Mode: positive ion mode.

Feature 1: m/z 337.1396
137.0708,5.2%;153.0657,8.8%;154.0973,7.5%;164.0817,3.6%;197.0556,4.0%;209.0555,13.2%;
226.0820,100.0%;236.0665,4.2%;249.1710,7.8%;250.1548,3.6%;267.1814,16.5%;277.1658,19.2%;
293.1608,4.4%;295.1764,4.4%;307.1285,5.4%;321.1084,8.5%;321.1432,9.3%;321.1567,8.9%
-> The ion is C16H21N2O6+. This scan alone may not settle the call. RT = 2.5 min

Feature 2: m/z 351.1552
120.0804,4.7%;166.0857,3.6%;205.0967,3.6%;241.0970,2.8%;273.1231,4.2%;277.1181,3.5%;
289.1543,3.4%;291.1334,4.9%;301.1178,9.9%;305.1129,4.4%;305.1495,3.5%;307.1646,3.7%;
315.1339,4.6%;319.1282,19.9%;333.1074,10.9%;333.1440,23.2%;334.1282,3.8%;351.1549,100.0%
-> Losses from the precursor: H2O to 333.1440, CH4O to 319.1282, 2 H2O to 315.1339, C2H4O2 to 291.1334. Tentative composition C17H23N2O6+. (p = 0.75). RT = 2.5 min

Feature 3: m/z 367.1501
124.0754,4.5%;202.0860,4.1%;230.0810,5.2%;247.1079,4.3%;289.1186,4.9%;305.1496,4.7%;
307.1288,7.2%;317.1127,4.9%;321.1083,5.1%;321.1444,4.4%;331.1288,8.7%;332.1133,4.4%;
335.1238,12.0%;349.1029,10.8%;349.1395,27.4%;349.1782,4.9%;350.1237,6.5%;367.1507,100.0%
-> Losses from the precursor: H2O to 349.1395, CH4O to 335.1238, 2 H2O to 331.1288, C2H4O2 to 307.1288. Tentative composition C17H23N2O7+. (p = 0.72). RT = 2.6 min

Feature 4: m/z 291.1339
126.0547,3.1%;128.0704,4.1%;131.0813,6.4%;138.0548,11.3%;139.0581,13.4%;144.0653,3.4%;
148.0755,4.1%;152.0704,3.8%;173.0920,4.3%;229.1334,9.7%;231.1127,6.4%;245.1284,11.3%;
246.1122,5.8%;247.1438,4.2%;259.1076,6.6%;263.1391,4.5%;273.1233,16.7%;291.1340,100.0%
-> Losses from the precursor: H2O to 273.1233, CH4O to 259.1076, CH2O2 to 245.1284, C2H4O2 to 231.1127. Tentative composition C15H19N2O4+. (p = 0.75). RT = 2.6 min

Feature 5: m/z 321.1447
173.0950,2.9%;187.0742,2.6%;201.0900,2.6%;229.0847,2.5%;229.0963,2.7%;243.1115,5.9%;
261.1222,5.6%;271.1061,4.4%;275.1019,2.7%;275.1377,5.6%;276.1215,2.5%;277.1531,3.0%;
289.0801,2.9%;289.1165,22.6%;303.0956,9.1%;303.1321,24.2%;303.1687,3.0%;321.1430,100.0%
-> Losses from the precursor: CH2O2 to 275.1377, C2H6O to 275.1019, C2H4O2 to 261.1222. The ion is C16H21N2O5+. RT = 2.6 min

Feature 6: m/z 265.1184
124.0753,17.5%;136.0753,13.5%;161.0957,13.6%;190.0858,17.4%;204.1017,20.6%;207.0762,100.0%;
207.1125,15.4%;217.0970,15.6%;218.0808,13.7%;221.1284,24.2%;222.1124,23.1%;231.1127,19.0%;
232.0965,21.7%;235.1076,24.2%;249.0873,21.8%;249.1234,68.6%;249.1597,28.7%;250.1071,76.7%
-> Losses from the precursor: CH2O to 235.1076, HNCO to 222.1124, CO2 to 221.1284, C2H5NO2 to 190.0858. Ion C13H17N2O4+, likely [M+H]+ of C13H16N2O4; structure open. (p = 0.81). RT = 2.6 min

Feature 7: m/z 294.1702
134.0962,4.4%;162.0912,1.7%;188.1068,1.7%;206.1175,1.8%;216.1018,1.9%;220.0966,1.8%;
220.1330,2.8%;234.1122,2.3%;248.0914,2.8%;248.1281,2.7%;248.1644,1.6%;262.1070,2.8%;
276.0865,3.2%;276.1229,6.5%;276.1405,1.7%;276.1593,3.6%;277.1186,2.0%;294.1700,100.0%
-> Losses from the precursor: H2O to 276.1593, CH2O2 to 248.1644, C2H6O to 248.1281. Tentative composition C16H24NO4+. (p = 0.81). RT = 2.6 min

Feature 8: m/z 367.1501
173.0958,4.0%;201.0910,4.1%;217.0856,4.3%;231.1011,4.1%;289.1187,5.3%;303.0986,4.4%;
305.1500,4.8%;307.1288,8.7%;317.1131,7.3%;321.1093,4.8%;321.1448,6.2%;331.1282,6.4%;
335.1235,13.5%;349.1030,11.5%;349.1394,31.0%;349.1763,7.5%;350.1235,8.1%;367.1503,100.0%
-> Losses from the precursor: NH3 to 350.1235, H2O to 349.1394, CH4O to 335.1235, C2H4O2 to 307.1288. The ion is C17H23N2O7+. This scan alone may not settle the call. (p = 0.97). RT = 2.7 min

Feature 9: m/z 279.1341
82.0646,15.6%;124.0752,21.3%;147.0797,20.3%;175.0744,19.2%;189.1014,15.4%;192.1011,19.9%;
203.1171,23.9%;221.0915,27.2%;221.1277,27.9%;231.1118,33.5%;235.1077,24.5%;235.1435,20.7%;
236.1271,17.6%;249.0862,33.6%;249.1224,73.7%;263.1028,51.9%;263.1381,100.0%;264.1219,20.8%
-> Reads as calcium adduct ion (CaC8H23N4O4+). (p = 0.58). RT = 2.7 min

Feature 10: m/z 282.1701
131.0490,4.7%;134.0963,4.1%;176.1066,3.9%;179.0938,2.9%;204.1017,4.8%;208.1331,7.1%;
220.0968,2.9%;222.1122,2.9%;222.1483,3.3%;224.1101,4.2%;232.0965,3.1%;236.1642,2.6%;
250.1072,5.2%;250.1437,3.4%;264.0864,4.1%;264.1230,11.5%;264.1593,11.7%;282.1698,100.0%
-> Losses from the precursor: H2O to 264.1593, CH4O to 250.1437, CH2O2 to 236.1642, C2H4O2 to 222.1483. Ion C15H24NO4+, likely [M+H]+ of C15H23NO4; structure open. (p = 0.83). RT = 2.7 min

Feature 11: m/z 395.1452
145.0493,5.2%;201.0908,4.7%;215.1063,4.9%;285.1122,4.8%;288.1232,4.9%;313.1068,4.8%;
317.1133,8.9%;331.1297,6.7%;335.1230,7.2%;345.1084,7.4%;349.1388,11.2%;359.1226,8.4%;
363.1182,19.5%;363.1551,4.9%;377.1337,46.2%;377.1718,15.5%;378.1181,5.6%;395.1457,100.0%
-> Losses from the precursor: H2O to 377.1337, CH4O to 363.1182, 2 H2O to 359.1226, CH2O2 to 349.1388. Tentative composition C18H23N2O8+. (p = 0.88). RT = 2.8 min

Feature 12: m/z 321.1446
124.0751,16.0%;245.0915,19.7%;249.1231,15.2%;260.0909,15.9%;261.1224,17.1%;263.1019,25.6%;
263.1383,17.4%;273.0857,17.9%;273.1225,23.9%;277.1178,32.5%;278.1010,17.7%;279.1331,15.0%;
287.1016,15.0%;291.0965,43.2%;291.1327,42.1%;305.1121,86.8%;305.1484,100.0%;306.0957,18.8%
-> Losses from the precursor: CH2O to 291.1327, C2H2O to 279.1331, C2H4O2 to 261.1224. The ion is C16H21N2O5+. This scan alone may not settle the call. (p = 0.93). RT = 2.8 min

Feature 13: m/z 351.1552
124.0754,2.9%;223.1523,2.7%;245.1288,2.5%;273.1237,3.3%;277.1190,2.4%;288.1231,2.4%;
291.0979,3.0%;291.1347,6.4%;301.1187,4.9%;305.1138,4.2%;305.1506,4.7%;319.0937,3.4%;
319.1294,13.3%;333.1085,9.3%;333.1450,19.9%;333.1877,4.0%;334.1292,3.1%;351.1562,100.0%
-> Losses from the precursor: H2O to 333.1450, CH4O to 319.1294, C2H6O to 305.1138, C2H4O2 to 291.1347. Tentative composition C17H23N2O6+. RT = 2.8 min

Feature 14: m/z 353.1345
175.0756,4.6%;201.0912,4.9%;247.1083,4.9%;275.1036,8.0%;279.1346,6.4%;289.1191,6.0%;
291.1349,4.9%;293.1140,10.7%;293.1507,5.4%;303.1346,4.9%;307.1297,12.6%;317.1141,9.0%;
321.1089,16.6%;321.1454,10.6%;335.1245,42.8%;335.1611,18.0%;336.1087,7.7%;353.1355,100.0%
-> Losses from the precursor: H2O to 335.1245, CH4O to 321.1089, C2H4O2 to 293.1140, C2H2O3 to 279.1346. Tentative composition C16H21N2O7+. RT = 2.8 min

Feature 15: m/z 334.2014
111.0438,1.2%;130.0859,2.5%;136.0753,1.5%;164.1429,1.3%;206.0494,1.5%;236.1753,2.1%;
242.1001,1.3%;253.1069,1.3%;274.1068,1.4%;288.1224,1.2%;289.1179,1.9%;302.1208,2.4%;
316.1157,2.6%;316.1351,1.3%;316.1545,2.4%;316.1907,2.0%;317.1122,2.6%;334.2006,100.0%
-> Losses from the precursor: H2O to 316.1907. Tentative composition C19H28NO4+. RT = 2.8 min

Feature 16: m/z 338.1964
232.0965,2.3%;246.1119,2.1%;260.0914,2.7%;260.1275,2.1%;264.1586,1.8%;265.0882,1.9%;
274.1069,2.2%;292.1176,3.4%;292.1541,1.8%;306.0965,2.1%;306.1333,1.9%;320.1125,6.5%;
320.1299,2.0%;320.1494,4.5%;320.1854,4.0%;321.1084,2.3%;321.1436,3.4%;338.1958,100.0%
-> Losses from the precursor: H2O to 320.1854, C2H6O to 292.1541. Tentative composition C18H28NO5+. Another ion of the same compound would help confirm this. RT = 2.8 min

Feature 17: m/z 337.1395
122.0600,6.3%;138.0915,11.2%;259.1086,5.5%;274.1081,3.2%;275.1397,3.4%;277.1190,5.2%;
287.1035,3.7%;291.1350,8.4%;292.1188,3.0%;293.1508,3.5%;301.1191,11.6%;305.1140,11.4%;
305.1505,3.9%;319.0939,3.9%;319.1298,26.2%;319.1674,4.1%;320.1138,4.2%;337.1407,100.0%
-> Losses from the precursor: C2H4O2 to 277.1190. Ion C16H21N2O6+, likely [M+H]+ of C16H20N2O6; structure open. RT = 2.9 min

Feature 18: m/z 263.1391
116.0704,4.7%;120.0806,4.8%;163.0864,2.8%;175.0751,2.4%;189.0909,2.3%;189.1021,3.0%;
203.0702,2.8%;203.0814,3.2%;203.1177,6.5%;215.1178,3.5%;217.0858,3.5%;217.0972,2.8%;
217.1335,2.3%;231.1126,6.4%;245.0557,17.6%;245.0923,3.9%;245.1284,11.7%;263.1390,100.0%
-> Losses from the precursor: H2O to 245.1284, CH4O to 231.1126, C2H6O to 217.0972, C2H4O2 to 203.1177. Ion C14H19N2O3+, likely [M+H]+ of C14H18N2O3; structure open. This scan alone may not settle the call. (p = 0.85). RT = 2.9 min

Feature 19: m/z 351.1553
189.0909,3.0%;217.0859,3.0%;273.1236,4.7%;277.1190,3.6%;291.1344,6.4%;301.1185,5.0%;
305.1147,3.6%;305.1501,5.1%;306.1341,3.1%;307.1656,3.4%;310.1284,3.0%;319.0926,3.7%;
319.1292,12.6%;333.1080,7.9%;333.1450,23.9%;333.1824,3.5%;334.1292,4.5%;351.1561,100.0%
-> Likely metal adduct ion. (p = 0.54). RT = 2.9 min

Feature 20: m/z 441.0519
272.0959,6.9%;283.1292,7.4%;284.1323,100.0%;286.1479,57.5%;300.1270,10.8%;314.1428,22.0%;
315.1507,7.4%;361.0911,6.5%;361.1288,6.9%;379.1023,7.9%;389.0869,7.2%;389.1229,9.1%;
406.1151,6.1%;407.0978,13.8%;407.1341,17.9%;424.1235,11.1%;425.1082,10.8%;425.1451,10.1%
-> Reads as calcium adduct ion (CaC17H21O9S+). (p = 0.53). RT = 2.9 min

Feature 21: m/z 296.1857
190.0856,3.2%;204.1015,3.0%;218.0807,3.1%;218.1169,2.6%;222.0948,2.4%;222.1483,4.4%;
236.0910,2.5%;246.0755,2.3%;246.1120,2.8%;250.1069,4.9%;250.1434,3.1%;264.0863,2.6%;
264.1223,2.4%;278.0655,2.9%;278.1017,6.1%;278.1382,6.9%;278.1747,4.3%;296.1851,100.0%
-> Losses from the precursor: H2O to 278.1747, C2H6O to 250.1434. Tentative composition C16H26NO4+. RT = 2.9 min

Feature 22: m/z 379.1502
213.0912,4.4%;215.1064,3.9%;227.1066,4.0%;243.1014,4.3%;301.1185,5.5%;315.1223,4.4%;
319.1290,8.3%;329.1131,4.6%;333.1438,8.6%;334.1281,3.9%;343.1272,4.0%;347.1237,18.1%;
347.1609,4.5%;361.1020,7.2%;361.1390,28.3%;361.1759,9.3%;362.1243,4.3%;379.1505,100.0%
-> Losses from the precursor: H2O to 361.1390, CH4O to 347.1237, CH2O2 to 333.1438, C2H4O2 to 319.1290. Tentative composition C18H23N2O7+. (p = 0.73). RT = 3.0 min

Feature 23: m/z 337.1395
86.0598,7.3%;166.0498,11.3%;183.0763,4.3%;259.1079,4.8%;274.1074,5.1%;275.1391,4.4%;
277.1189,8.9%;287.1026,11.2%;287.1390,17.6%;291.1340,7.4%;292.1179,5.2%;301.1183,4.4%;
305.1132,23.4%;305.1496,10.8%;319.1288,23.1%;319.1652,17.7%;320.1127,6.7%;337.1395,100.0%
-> Losses from the precursor: H2O to 319.1288, CH4O to 305.1132, CH2O2 to 291.1340, C2H4O2 to 277.1189. Tentative composition C16H21N2O6+. (p = 0.81). RT = 3.0 min

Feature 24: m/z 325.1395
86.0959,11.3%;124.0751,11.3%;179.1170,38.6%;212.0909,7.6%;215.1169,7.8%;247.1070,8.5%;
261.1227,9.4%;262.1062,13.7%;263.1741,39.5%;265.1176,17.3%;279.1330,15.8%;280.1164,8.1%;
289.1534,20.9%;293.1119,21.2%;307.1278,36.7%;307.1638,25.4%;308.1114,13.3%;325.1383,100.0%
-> Losses from the precursor: H2O to 307.1278, CH4O to 293.1119, CH2O2 to 279.1330, C2H4O2 to 265.1176. The ion is C15H21N2O6+. This scan alone may not settle the call. (p = 0.93). RT = 3.0 min

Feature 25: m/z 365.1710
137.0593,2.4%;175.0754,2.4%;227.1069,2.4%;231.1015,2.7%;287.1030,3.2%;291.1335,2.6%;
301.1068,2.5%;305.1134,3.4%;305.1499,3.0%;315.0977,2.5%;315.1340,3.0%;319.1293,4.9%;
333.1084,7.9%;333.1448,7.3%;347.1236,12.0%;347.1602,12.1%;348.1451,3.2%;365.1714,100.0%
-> Losses from the precursor: H2O to 347.1602, CH4O to 333.1448, C2H6O to 319.1293, C2H4O2 to 305.1499. The ion is C18H25N2O6+. This scan alone may not settle the call. (p = 0.95). RT = 3.0 min

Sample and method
Acquired on: Orbitrap Fusion Lumos
Material: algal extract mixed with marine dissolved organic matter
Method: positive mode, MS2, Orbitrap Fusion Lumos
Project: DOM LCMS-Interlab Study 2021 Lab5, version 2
